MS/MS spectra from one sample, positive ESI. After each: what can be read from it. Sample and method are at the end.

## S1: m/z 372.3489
88.075(12%) (C4H10NO+)
106.085(12%) (C4H12NO2+)
133.083(1%)
257.106(1%)
311.295(9%)
331.208(1%)
372.347(100%) (C22H46NO3+ precursor)
Call: [M+H]+ of C22H45NO3; probably N,N-bis(2-hydroxyethyl)octadecanamide, CCCCCCCCCCCCCCCCCC(=O)N(CCO)CCO or a near isomer. Likely class: Fatty Acyls. Estimated probability 0.77. Observed at 485 s.
Possible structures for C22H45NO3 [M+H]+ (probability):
  N,N-bis(2-hydroxyethyl)octadecanamide, CCCCCCCCCCCCCCCCCC(=O)N(CCO)CCO 77%
  other 23%

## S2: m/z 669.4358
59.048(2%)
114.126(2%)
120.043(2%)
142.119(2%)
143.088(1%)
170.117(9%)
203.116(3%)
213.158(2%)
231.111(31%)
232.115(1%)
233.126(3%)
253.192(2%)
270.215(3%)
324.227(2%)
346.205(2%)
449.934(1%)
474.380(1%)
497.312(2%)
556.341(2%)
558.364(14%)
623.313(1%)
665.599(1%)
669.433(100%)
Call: Low-mass fragments fit 170.117 C9H16NO2+, 114.126 C7H16N+, 59.048 C3H7O+. Observed at 475 s.

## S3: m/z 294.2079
55.016(4%)
83.085(4%)
151.111(7%) (C10H15O+)
161.096(14%)
165.052(6%)
165.946(4%)
175.111(8%) (C12H15O+)
179.108(3%)
203.106(46%)
219.137(8%) (C14H19O2+ loss of C3H9NO)
220.182(5%)
220.849(7%)
221.117(100%) (C13H17O3+ loss of C4H11N)
221.805(3%)
294.205(10%) (C17H28NO3+ precursor)
Call: Tentative composition C17H28NO3+. This ion alone may not settle the call. Estimated probability 0.90. Observed at 457 s.

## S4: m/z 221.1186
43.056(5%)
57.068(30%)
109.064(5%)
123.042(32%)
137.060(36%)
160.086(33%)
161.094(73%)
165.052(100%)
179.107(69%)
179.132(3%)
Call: Ion formula C13H17O3+; adduct and structure open. A better scan would help confirm this. Much of the strong signal is not assigned to this ion. Observed at 457 s.

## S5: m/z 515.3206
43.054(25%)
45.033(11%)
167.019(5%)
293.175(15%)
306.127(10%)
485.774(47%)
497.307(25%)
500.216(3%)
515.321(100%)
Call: Low-mass fragments fit 45.033 C2H5O+, 43.054 C3H7+. Observed at 460 s.

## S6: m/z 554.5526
89.061(3%)
201.108(1%)
256.259(1%)
270.278(15%) (C17H36NO+)
298.310(2%) (C19H40NO+)
311.293(20%) (C20H39O2+)
335.132(2%)
372.348(2%)
373.337(1%)
545.283(2%)
552.287(1%)
554.550(100%) (C35H72NO3+ precursor)
Call: Ion formula C35H72NO3+; adduct and structure open. A better scan would help confirm this. Estimated probability 0.97. Observed at 462 s.

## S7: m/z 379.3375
41.037(3%)
57.069(26%) (C4H9+)
67.053(5%) (C5H7+)
69.068(57%) (C5H9+)
83.085(19%) (C6H11+)
95.084(14%)
97.099(5%)
109.099(5%)
111.116(5%) (C8H15+)
123.114(3%)
125.132(54%) (C9H17+)
131.085(3%) (C10H11+)
133.100(7%) (C10H13+)
135.116(7%) (C10H15+)
143.085(3%) (C11H11+)
145.101(16%) (C11H13+)
159.117(8%) (C12H15+)
161.130(2%)
173.129(3%)
177.162(6%) (C13H21+)
185.133(3%)
197.129(3%)
199.145(6%)
201.162(9%) (C15H21+)
213.162(6%) (C16H21+)
233.226(2%)
241.194(3%) (C18H25+)
253.193(13%) (C19H25+)
254.196(3%)
255.209(10%) (C19H27+)
271.244(6%)
283.243(3%)
295.239(19%) (C22H31+ loss of C6H12)
309.257(11%) (C23H33+ loss of C5H10)
351.304(2%)
379.335(100%) (C28H43+ precursor)
Call: [M+H-H2O]+ of C28H44O; best candidate, uncertain: Ergosterol, CC(C)C(C)C=CC(C)C1CCC2C3=CC=C4CC(O)CCC4(C)C3CCC21C. Estimated probability 0.70. Observed at 520 s.
Possible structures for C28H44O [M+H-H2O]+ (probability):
  Ergosterol, CC(C)C(C)C=CC(C)C1CCC2C3=CC=C4CC(O)CCC4(C)C3CCC21C 70%
  other 30%

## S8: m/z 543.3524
81.030(12%) (C3H6NaO+)
95.084(11%)
185.040(11%) (C6H10NaO5+)
341.308(6%)
363.285(23%) (C21H40NaO3+)
381.295(94%) (C21H42NaO4+)
525.341(45%)
525.386(9%)
537.301(29%)
543.345(100%) (C27H52NaO9+ precursor)
Call: Tentatively the lipid MGMG 18:0 (C27H52O9, [M+Na]+). Estimated probability 0.51. Observed at 496 s.

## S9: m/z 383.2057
67.052(12%)
69.033(76%) (C4H5O+)
95.084(44%) (C7H11+)
105.068(100%) (C8H9+)
107.048(24%) (C7H7O+)
107.084(50%) (C8H11+)
109.100(23%) (C8H13+)
121.101(20%) (C9H13+)
131.083(31%)
143.084(11%) (C11H11+)
147.081(54%)
147.114(4%)
153.072(16%)
155.083(21%)
157.100(28%) (C12H13+)
159.116(48%) (C12H15+)
171.120(7%)
188.216(4%)
189.162(35%) (C14H21+)
199.150(7%)
227.140(38%)
235.146(39%)
267.302(16%)
378.729(16%)
Call: [M+Na]+ of C18H32O7; best candidate, uncertain: Tributyl citrate, CCCCOC(=O)CC(O)(CC(=O)OCCCC)C(=O)OCCCC. A better scan would help confirm this. Estimated probability 0.52. Observed at 470 s.
Possible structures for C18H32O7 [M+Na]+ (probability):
  Tributyl citrate, CCCCOC(=O)CC(O)(CC(=O)OCCCC)C(=O)OCCCC 52%
  other 48%

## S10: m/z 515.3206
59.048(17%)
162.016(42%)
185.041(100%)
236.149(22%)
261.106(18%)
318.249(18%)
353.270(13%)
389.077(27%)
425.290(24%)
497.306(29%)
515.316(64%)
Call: Neutral losses: H2O to 497.306. Low-mass fragments fit 59.048 C3H7O+. Observed at 461 s.

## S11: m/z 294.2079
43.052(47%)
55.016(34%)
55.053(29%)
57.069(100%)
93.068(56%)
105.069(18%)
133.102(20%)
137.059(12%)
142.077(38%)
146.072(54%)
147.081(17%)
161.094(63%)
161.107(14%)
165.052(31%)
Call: Ion formula C17H28NO3+; adduct and structure open. This ion alone may not settle the call. Observed at 458 s.

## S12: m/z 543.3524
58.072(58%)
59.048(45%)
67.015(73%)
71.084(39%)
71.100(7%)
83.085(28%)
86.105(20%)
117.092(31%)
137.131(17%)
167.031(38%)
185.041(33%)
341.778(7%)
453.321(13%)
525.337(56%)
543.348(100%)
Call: Neutral losses: H2O to 525.337. Low-mass fragments fit 83.085 C6H11+, 59.048 C3H7O+. Observed at 498 s.

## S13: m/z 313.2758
43.053(40%) (C3H7+)
55.052(10%)
57.033(10%) (C3H5O+)
57.068(100%)
67.053(13%) (C5H7+)
69.069(12%) (C5H9+)
71.084(37%) (C5H11+)
81.070(9%) (C6H9+)
83.085(13%) (C6H11+)
85.101(45%) (C6H13+)
89.058(5%)
95.086(9%) (C7H11+)
97.102(9%)
109.101(22%) (C8H13+)
111.113(6%)
123.079(7%) (C8H11O+)
123.116(4%)
139.111(6%) (C9H15O+)
239.234(5%) (C16H31O+ loss of C3H6O2)
313.273(16%) (C19H37O3+ precursor)
Call: Ion formula C19H37O3+; adduct and structure open. Likely class: Glycerolipids. Estimated probability 1.00. Observed at 514 s.

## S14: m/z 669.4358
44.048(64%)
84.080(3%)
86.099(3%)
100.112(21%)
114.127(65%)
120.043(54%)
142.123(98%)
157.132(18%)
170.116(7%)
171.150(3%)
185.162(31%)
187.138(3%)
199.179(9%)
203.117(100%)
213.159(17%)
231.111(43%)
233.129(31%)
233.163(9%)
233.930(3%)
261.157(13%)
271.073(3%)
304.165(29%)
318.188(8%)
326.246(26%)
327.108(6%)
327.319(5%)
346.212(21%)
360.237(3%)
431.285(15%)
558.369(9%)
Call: Low-mass fragments fit 142.123 C8H16NO+, 114.127 C7H16N+, 100.112 C6H14N+. Observed at 477 s.

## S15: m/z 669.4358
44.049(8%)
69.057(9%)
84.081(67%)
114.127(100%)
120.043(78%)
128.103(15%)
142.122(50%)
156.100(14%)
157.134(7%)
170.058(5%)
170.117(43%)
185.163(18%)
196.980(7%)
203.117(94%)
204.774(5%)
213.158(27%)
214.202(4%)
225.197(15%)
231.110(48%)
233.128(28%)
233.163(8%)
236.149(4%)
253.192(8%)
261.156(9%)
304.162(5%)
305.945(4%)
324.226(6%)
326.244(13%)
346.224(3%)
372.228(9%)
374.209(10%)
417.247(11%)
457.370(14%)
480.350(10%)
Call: Low-mass fragments fit 170.117 C9H16NO2+, 142.122 C8H16NO+, 114.127 C7H16N+, 84.081 C5H10N+, 44.049 C2H6N+. Possible markers: 84.081 (lysine or pipecolate immonium). Observed at 475 s.

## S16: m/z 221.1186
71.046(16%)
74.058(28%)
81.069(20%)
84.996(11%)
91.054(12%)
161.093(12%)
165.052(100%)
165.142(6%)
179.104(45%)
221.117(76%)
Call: Ion formula C13H17O3+; adduct and structure open. A better scan would help confirm this. Much of the strong signal is not assigned to this ion. Observed at 456 s.

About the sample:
Organism: Aspergillus christenseniae
Instrument: 6545 Q-TOF LC/MS
Setting: agar plate screening
Strain: IBT 22043
Medium: malt extract autolysate agar
Study: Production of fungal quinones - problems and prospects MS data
